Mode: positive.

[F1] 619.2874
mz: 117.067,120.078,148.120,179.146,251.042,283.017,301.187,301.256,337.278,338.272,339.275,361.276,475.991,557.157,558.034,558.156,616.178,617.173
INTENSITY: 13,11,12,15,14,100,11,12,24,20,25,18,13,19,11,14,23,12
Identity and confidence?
Best ion formula, uncertain: C27H49NaO12P+. This ion alone may not settle the call. Elutes at 6.2 min.

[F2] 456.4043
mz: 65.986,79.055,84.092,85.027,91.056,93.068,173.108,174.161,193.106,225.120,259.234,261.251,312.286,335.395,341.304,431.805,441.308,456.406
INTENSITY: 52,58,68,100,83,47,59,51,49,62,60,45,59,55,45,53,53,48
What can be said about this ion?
Best ion formula, uncertain: C27H54NO4+. Much of the strong signal is not assigned to this ion. Elutes at 8.5 min.

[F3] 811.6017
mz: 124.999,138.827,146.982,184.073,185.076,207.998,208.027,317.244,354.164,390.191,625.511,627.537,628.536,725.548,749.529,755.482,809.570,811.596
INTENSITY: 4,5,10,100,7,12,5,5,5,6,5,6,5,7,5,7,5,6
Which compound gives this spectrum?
A weak lead: PC 38:4, C46H84NO8P, [M+H]+. What was isolated is the M+1 isotope of that ion. Elutes at 9.5 min.

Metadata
Source: Homo sapiens
Mass spectrometer: maXis
Method: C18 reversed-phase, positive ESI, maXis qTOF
Material: sputum
Study: Cross Sectional CF Sputum Samples
